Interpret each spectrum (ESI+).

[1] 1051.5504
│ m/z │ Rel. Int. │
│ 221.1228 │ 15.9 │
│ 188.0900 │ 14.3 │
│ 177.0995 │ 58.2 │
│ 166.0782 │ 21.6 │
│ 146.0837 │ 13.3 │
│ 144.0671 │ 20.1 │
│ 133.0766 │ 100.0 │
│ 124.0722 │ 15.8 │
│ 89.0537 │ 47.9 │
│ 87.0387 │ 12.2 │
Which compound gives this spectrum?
Ion formula probably C54H83O20+. This ion alone may not settle the call. Some main peaks are unassigned, so the spectrum may be mixed. Observed at 5.6 min.

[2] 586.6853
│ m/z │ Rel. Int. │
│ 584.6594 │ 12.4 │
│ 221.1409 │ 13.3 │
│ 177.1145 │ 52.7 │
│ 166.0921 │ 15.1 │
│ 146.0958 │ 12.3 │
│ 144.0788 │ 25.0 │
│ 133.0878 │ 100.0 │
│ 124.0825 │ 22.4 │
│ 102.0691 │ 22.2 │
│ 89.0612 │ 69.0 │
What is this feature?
Small ions: 89.0612 C4H9O2+. Possible markers: 89.0612 (polyethylene glycol unit). Observed at 5.0 min.

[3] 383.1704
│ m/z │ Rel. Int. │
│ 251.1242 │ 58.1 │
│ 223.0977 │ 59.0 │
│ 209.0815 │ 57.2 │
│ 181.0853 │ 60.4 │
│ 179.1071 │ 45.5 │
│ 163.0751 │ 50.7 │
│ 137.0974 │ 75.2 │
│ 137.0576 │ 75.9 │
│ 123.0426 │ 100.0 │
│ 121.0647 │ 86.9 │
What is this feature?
Ion formula probably C19H27O8+. A better scan would help confirm this. Confidence 0.78. Observed at 7.4 min.

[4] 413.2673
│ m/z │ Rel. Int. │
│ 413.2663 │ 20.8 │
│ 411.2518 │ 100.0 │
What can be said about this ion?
Ion formula probably C24H38NaO4+. Observed at 6.2 min.

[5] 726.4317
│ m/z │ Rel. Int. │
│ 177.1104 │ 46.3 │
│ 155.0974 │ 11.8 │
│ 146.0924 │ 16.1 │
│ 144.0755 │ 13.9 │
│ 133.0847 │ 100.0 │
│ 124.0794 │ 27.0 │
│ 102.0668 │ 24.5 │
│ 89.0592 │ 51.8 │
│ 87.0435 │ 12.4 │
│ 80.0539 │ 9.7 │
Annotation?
Small ions: 89.0592 C4H9O2+, 87.0435 C4H7O2+. Possible markers: 89.0592 (polyethylene glycol unit). Observed at 5.1 min.

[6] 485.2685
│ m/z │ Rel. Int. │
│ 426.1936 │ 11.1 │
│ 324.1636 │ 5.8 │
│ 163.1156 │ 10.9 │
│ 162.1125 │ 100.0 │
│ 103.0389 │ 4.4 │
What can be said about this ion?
Ion formula probably C27H42KO5+. This ion alone may not settle the call. Some main peaks are unassigned, so the spectrum may be mixed. Observed at 6.0 min.

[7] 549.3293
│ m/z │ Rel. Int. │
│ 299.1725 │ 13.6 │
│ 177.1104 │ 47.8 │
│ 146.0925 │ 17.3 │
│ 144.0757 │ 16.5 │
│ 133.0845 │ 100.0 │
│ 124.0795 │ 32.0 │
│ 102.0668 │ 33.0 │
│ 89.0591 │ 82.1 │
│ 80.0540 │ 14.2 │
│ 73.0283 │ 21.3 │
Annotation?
Small ions: 89.0591 C4H9O2+, 73.0283 C3H5O2+. Possible markers: 89.0591 (polyethylene glycol unit). Observed at 5.1 min.

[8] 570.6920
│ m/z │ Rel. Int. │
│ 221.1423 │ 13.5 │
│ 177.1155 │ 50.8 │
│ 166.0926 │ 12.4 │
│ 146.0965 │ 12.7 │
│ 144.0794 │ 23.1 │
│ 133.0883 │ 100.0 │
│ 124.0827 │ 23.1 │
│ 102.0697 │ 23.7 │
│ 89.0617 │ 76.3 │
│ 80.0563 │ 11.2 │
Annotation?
Small ions: 89.0617 C4H9O2+. Possible markers: 89.0617 (polyethylene glycol unit). Observed at 4.9 min.

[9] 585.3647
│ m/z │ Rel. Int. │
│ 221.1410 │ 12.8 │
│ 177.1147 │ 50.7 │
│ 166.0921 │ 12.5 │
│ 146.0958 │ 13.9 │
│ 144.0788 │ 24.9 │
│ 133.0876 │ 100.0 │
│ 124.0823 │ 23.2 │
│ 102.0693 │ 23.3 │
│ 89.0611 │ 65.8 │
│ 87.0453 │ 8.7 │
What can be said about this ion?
Small ions: 89.0611 C4H9O2+, 87.0453 C4H7O2+. Possible markers: 89.0611 (polyethylene glycol unit). Observed at 5.0 min.

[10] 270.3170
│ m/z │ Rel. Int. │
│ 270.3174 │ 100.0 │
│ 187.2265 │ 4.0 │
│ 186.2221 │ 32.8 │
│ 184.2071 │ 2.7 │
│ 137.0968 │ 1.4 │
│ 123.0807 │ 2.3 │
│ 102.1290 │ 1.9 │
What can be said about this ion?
Ion formula C18H40N+; adduct and structure open. Likely class: Organonitrogen compounds. A better scan would help confirm this. Confidence 0.96. Observed at 6.7 min.

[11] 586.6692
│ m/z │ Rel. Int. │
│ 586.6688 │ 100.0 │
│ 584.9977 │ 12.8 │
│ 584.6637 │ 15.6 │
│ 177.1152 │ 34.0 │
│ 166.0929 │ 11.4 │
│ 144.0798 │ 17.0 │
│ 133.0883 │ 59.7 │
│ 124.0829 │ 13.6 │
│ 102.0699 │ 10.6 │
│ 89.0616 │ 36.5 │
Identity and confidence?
Small ions: 89.0616 C4H9O2+. Possible markers: 89.0616 (polyethylene glycol unit). Observed at 4.9 min.

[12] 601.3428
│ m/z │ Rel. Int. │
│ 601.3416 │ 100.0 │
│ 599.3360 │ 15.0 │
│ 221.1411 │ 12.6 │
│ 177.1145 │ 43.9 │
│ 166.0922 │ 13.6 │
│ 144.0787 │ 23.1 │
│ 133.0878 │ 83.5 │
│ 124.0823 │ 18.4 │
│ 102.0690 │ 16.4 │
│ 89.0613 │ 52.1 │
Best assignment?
Small ions: 89.0613 C4H9O2+. Possible markers: 89.0613 (polyethylene glycol unit). Observed at 5.0 min.

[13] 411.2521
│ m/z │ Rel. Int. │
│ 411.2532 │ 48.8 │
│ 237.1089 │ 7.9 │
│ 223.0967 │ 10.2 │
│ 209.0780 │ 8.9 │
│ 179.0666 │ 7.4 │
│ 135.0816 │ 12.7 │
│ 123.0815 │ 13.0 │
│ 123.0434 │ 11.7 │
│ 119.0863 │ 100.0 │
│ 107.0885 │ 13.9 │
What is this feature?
Ion C24H36NaO4+, likely [M+Na]+ of C24H36O4; structure open. Likely class: Steroids and steroid derivatives. A better scan would help confirm this. Confidence 0.92. Observed at 6.2 min.
Chance of each structure for C24H36O4 [M+Na]+: 3,12-Diketocholanic acid, CC(CCC(=O)O)C1CCC2C3CCC4CC(=O)CCC4(C)C3CC(=O)C12C: 40%; 7alpha-hydroxy-3-oxochol-4-en-24-oate, CC(CCC(=O)O)C1CCC2C3C(O)CC4=CC(=O)CCC4(C)C3CCC12C: 20%; 3,6-Diketocholanic acid, CC(CCC(=O)O)C1CCC2C3CC(=O)C4CC(=O)CCC4(C)C3CCC12C: 7%; none of these: 33%

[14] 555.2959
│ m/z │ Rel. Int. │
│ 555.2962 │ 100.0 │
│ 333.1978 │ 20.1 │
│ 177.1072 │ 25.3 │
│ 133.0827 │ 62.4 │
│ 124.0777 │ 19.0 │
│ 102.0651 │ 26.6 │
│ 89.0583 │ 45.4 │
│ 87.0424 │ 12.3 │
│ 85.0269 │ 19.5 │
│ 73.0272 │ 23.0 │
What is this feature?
Small ions: 124.0777 C7H10NO+, 102.0651 C3H8N3O+, 73.0272 C3H5O2+. Observed at 5.7 min.

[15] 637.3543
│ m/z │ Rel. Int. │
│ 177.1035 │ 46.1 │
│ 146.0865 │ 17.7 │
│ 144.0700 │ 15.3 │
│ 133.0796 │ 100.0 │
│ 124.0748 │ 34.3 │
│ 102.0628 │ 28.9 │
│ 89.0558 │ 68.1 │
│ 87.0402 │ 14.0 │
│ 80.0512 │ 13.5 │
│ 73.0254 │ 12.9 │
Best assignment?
Ion formula probably C32H54NaO11+. This ion alone may not settle the call. Some main peaks are unassigned, so the spectrum may be mixed. Observed at 5.2 min.

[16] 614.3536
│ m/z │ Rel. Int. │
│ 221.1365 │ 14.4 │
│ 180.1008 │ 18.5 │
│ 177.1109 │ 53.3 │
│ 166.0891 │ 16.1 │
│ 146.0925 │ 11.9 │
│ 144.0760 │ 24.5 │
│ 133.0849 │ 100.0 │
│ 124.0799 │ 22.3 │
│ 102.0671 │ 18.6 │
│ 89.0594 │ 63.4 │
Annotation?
Small ions: 144.0760 C5H10N3O2+, 89.0594 C4H9O2+. Possible markers: 89.0594 (polyethylene glycol unit). Observed at 5.0 min.

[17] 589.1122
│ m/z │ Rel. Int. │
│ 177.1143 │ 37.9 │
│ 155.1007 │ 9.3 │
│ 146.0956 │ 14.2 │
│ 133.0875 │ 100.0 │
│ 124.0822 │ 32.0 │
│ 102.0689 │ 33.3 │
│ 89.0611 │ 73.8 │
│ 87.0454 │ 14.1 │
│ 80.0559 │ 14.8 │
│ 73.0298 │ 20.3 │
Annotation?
Small ions: 89.0611 C4H9O2+, 87.0454 C4H7O2+, 73.0298 C3H5O2+. Possible markers: 89.0611 (polyethylene glycol unit). Observed at 5.2 min.

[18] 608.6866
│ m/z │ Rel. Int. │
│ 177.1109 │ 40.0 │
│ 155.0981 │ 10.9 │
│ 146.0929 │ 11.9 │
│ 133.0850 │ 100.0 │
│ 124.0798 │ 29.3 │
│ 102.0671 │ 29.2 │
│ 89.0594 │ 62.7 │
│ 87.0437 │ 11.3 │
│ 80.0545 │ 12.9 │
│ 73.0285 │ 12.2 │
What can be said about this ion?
Small ions: 89.0594 C4H9O2+, 87.0437 C4H7O2+, 73.0285 C3H5O2+. Possible markers: 89.0594 (polyethylene glycol unit). Observed at 5.0 min.

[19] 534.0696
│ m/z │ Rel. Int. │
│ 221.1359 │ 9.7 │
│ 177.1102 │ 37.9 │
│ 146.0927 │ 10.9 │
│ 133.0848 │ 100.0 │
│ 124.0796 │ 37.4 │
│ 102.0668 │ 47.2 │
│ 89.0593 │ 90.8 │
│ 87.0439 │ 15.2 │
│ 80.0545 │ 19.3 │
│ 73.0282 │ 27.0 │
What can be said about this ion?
Small ions: 89.0593 C4H9O2+, 87.0439 C4H7O2+, 73.0282 C3H5O2+. Possible markers: 89.0593 (polyethylene glycol unit). Observed at 5.1 min.

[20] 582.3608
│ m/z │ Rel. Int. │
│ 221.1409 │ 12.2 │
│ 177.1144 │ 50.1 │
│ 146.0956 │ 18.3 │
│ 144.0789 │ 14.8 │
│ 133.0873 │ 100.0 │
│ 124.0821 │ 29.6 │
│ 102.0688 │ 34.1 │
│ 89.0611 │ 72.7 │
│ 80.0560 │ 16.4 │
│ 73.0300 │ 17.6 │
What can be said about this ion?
Small ions: 89.0611 C4H9O2+, 73.0300 C3H5O2+. Possible markers: 89.0611 (polyethylene glycol unit). Observed at 5.2 min.

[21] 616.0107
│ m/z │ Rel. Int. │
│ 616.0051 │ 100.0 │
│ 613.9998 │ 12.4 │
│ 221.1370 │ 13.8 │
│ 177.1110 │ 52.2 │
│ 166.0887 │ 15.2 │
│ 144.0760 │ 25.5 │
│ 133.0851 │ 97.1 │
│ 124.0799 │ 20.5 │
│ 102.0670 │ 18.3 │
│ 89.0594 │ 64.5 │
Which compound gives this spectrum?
Small ions: 144.0760 C5H10N3O2+, 89.0594 C4H9O2+. Possible markers: 89.0594 (polyethylene glycol unit). Observed at 5.0 min.

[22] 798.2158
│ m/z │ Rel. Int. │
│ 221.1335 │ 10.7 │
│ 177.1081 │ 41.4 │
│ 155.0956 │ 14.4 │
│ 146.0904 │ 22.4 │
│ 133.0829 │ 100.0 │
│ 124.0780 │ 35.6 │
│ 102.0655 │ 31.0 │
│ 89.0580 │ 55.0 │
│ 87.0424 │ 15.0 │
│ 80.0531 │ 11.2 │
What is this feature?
Small ions: 102.0655 C3H8N3O+. Observed at 5.4 min.

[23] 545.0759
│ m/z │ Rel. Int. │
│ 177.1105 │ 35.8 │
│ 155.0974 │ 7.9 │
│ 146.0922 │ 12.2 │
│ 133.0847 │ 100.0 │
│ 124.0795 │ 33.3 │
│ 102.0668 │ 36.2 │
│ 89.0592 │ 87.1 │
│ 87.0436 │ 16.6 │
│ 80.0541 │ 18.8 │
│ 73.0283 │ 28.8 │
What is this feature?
Small ions: 89.0592 C4H9O2+, 87.0436 C4H7O2+, 73.0283 C3H5O2+. Possible markers: 89.0592 (polyethylene glycol unit). Observed at 5.1 min.

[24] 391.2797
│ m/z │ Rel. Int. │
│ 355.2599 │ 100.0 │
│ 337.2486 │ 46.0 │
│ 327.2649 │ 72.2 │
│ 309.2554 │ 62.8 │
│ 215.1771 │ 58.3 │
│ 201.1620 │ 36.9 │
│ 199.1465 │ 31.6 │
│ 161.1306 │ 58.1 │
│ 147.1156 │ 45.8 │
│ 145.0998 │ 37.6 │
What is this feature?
Neutral losses: 2 H2O to 355.2599, 3 H2O to 337.2486, CH2O2 + H2O to 327.2649. Candidate ion formulas, none certain: C19H39N2O6+ (74% of fragment height). Observed at 5.9 min.

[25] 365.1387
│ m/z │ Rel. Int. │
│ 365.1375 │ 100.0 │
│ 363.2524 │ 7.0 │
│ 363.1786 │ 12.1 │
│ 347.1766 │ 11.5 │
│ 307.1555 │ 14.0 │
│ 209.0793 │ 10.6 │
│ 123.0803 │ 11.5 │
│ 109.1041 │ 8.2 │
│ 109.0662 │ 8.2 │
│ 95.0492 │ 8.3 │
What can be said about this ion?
Ion formula probably C20H22NaO5+. A better scan would help confirm this. Confidence 0.74. Observed at 7.2 min.

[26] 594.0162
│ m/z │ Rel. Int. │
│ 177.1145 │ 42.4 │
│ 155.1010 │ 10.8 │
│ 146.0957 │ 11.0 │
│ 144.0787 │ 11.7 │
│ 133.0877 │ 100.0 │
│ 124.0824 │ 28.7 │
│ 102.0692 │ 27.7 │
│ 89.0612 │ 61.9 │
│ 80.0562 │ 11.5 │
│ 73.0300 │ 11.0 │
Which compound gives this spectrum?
Small ions: 89.0612 C4H9O2+, 73.0300 C3H5O2+. Possible markers: 89.0612 (polyethylene glycol unit). Observed at 5.0 min.

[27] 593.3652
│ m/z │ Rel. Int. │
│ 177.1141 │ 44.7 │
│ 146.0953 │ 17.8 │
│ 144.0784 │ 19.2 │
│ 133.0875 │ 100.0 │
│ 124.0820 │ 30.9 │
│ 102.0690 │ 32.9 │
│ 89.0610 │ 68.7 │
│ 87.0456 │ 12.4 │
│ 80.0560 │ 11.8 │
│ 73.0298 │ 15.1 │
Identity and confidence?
Small ions: 89.0610 C4H9O2+, 87.0456 C4H7O2+, 73.0298 C3H5O2+. Possible markers: 89.0610 (polyethylene glycol unit). Observed at 5.2 min.

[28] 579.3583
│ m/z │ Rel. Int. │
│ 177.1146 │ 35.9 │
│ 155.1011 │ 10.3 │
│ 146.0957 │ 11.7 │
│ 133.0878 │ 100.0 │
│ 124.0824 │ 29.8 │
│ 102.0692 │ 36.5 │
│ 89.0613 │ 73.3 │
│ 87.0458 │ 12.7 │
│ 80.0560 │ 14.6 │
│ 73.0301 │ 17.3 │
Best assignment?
Small ions: 89.0613 C4H9O2+, 87.0458 C4H7O2+, 73.0301 C3H5O2+. Possible markers: 89.0613 (polyethylene glycol unit). Observed at 4.9 min.

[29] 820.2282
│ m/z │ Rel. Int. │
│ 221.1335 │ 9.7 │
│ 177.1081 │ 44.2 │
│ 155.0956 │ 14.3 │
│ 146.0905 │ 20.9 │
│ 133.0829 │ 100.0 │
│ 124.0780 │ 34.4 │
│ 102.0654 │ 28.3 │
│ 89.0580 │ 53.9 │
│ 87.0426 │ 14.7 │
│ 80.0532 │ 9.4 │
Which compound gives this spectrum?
Small ions: 102.0654 C3H8N3O+. Observed at 5.4 min.

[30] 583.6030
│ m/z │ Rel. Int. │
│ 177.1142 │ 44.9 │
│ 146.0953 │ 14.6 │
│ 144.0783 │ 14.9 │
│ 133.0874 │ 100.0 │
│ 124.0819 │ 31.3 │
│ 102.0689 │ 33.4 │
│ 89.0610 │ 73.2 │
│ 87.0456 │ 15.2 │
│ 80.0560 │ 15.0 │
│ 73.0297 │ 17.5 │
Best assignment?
Small ions: 89.0610 C4H9O2+, 87.0456 C4H7O2+, 73.0297 C3H5O2+. Possible markers: 89.0610 (polyethylene glycol unit). Observed at 5.2 min.

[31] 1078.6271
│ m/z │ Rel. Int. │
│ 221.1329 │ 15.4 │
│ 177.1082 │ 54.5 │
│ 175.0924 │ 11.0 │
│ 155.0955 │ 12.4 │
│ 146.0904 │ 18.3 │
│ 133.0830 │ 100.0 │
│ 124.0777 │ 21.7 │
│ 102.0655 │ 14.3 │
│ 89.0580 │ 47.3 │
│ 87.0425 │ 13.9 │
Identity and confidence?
Small ions: 124.0777 C7H10NO+, 102.0655 C3H8N3O+. Observed at 5.4 min.

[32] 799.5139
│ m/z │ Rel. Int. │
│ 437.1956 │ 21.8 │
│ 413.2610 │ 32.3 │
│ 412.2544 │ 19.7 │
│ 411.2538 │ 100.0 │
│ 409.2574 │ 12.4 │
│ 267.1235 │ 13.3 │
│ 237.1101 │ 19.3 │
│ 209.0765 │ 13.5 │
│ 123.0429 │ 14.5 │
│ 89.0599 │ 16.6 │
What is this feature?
Ion formula probably C48H72NaO8+. A better scan would help confirm this. Confidence 0.80. Observed at 6.2 min.

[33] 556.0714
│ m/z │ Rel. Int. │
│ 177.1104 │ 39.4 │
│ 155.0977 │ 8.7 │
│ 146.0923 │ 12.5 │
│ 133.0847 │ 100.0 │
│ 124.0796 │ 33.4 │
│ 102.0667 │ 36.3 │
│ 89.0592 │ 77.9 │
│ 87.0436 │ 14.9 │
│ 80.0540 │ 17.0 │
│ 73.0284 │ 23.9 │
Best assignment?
Small ions: 89.0592 C4H9O2+, 87.0436 C4H7O2+, 73.0284 C3H5O2+. Possible markers: 89.0592 (polyethylene glycol unit). Observed at 5.1 min.

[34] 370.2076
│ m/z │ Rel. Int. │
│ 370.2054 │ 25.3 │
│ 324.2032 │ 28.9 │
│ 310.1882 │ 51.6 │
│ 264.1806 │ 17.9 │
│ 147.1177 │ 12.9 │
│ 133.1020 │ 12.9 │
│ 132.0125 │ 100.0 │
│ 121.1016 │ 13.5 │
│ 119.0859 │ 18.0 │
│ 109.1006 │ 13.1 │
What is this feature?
Neutral losses: CH2O2 to 324.2032, C2H4O2 to 310.1882. Ion formula probably C19H32NO4S+. Confidence 0.62. Observed at 5.7 min.

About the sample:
Organism or sample type: Homo sapiens
Mass spectrometer: maXis
Material: feces (swab extract)
Method: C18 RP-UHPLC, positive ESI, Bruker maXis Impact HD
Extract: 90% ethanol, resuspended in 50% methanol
Title: feeding study
